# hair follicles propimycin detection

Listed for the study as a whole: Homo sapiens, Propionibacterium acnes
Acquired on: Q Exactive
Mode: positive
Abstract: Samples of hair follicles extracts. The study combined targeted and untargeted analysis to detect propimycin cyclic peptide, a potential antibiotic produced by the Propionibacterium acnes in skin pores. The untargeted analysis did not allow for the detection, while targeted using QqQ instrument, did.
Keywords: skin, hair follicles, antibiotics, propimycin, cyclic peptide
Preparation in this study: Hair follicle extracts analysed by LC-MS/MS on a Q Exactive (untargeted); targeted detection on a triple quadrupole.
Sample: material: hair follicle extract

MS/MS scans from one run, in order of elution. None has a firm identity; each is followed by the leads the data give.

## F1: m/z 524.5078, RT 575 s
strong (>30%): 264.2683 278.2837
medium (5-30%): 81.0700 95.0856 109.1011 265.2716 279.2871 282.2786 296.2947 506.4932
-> Small ions: 109.1011 C8H13+, 95.0856 C7H11+, 81.0700 C6H9+. No confident formula. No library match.

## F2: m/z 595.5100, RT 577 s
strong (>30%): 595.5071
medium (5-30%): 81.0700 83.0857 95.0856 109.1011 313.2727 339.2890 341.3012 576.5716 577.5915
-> Best ion formula, uncertain: C36H68NO5+. The selected precursor is its M+1 isotope peak. (p = 0.51)

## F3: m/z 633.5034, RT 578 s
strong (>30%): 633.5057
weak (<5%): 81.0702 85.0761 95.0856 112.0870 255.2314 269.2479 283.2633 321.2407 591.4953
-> Tentatively rhizochalin, CC(N)C(O)CCCCCCCC(=O)CCCCCCCCCCCCCCC(OC1OC(CO)C(O)C(O)C1O)C(C)N or a related isomer (C34H68N2O8, [M+H]+). (p = 0.59).
Chance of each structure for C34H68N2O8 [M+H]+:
0.59 rhizochalin, CC(N)C(O)CCCCCCCC(=O)CCCCCCCCCCCCCCC(OC1OC(CO)C(O)C(O)C1O)C(C)N
0.41 other
Peak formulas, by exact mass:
81.0702: C6H9+
85.0761: C4H9N2+
95.0856: C7H11+
255.2314: C16H31O2+
269.2479: C17H33O2+
283.2633: C18H35O2+
321.2407: C20H33O3+
591.4953: C32H67N2O7+ loss of C2H2O
633.5057: C34H69N2O8+ (precursor)

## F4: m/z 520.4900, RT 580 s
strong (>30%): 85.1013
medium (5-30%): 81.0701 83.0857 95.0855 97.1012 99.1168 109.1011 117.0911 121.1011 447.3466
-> Small ions: 109.1011 C8H13+, 99.1168 C7H15+, 97.1012 C7H13+, 95.0855 C7H11+, 85.1013 C6H13+, 83.0857 C6H11+, 81.0701 C6H9+. No confident formula. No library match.

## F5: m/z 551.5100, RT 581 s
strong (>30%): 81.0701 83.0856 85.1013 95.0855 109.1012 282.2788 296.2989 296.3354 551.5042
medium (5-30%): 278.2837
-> Small ions: 109.1012 C8H13+, 95.0855 C7H11+, 85.1013 C6H13+, 83.0856 C6H11+, 81.0701 C6H9+. No confident formula. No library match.

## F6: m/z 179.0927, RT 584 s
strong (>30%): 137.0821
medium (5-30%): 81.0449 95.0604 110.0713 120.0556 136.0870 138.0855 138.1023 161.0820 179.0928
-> Likely formula C8H10N4O ([M+H]+, ion C8H11N4O+). (p = 0.83).
Peak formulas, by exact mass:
81.0449: C4H5N2+ loss of C4H6N2O
95.0604: C5H7N2+ loss of C3H4N2O
110.0713: C5H8N3+ loss of C3H3NO
120.0556: C6H6N3+ loss of C2H5NO
136.0870: C7H10N3+ loss of HNCO
137.0821: C6H9N4+ loss of C2H2O
161.0820: C8H9N4+ loss of H2O
179.0928: C8H11N4O+ (precursor)

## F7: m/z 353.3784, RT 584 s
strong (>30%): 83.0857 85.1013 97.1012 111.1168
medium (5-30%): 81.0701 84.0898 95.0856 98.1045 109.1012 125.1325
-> Likely formula C24H48O ([M+H]+, ion C24H49O+). Class: Fatty Acyls. (p = 0.84).
Peak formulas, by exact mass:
81.0701: C6H9+
83.0857: C6H11+
85.1013: C6H13+
95.0856: C7H11+
97.1012: C7H13+
109.1012: C8H13+
111.1168: C8H15+
125.1325: C9H17+

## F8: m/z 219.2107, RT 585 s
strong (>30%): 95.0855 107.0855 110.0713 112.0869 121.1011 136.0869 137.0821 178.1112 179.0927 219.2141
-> Best ion formula, uncertain: C16H27+. Much of the strong signal is not assigned to this ion.
